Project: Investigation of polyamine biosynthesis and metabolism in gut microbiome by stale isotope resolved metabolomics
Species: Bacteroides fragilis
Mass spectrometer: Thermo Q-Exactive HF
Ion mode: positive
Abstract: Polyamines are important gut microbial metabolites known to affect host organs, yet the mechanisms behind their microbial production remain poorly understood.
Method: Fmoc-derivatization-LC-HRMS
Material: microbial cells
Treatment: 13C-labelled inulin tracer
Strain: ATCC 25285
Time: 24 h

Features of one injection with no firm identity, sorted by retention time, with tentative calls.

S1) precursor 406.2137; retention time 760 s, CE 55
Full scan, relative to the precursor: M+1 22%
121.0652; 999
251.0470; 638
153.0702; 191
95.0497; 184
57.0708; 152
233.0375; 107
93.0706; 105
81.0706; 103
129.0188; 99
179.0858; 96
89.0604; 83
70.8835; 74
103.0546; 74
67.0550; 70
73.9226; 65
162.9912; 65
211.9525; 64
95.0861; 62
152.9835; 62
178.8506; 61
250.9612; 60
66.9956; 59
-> By mass alone: 129.0188 C5H5O4+, 121.0652 C8H9O+, 103.0546 C8H7+, 95.0861 C7H11+, 95.0497 C6H7O+, 93.0706 C7H9+, 89.0604 C4H9O2+, 81.0706 C6H9+, 67.0550 C5H7+.

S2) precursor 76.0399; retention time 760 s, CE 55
76.0400; 999 C2H6NO2+ precursor
59.0374; 799
58.0295; 201 C2H4NO+ (H2O lost)
61.0082; 54
58.6857; 48
65.7603; 47
71.0883; 42
58.7050; 40
-> Best ion formula, uncertain: C2H6NO2+. Estimated probability 0.53.

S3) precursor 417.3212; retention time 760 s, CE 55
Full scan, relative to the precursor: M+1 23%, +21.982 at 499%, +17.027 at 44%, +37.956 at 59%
81.0707; 999 C6H9+
69.0706; 908 C5H9+
95.0863; 898 C7H11+
67.0550; 734 C5H7+
83.0861; 718 C6H11+
304.8713; 694
55.0551; 611 C4H7+
93.0704; 532 C7H9+
79.0549; 524 C6H7+
57.0707; 514 C4H9+
109.1016; 513 C8H13+
179.0857; 488
135.1170; 484 C10H15+
110.0604; 445
121.1015; 430 C9H13+
107.0859; 399 C8H11+
178.0780; 345
97.1017; 317 C7H13+
85.1017; 235 C6H13+
108.1254; 212
107.0456; 195
98.9297; 194
-> C23H45O6+; most likely C23H44O6 as [M+H]+. No structure assigned. Estimated probability 0.86.

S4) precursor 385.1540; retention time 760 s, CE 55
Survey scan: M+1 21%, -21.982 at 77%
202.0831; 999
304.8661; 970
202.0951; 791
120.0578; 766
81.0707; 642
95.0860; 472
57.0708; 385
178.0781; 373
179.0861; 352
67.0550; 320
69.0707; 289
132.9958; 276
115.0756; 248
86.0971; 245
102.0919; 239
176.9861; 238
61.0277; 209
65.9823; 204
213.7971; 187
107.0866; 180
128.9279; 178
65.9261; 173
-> By mass alone: 115.0756 C6H11O2+, 107.0866 C8H11+, 102.0919 C5H12NO+, 95.0860 C7H11+, 86.0971 C5H12N+, 81.0707 C6H9+, 69.0707 C5H9+, 67.0550 C5H7+.

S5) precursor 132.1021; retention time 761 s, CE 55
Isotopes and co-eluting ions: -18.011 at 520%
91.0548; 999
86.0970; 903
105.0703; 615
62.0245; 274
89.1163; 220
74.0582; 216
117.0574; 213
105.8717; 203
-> C6H14NO2+; most likely C6H13NO2 as [M+H]+. No structure assigned. Much of the strong signal is not assigned to this ion.

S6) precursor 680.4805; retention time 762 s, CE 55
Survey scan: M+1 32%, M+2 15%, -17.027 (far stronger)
179.0857; 999 C14H11+
327.0783; 971
178.0779; 494
383.1409; 413
163.1232; 382
439.2042; 290 C26H32O4P+
57.0707; 263 C4H9+
251.0468; 183
202.2015; 152
119.0858; 111 C9H11+
304.8649; 97
495.2666; 79 C30H40O4P+
328.0821; 77
202.1895; 64
147.1169; 58 C11H15+
91.0549; 47 C7H7+
304.8864; 46
213.0486; 43
384.1440; 42
139.0869; 41
-> Best ion formula, uncertain: C42H67NO4P+. Estimated probability 0.82.

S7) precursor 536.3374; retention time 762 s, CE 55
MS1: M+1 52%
179.0860; 999 C14H11+
178.0779; 384 C14H10+•
180.0895; 263
181.0926; 101
282.2793; 96
95.0861; 84 C7H11+
81.0706; 60 C6H9+
67.0550; 53 C5H7+
-> Best ion formula, uncertain: C33H46NO5+. Estimated probability 0.51.

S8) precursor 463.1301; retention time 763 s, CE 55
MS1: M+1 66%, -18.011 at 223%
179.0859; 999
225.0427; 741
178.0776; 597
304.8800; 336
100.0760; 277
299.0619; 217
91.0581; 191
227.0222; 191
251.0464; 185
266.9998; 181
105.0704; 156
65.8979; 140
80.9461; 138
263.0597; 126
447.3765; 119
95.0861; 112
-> By mass alone: 105.0704 C8H9+, 100.0760 C5H10NO+, 95.0861 C7H11+.
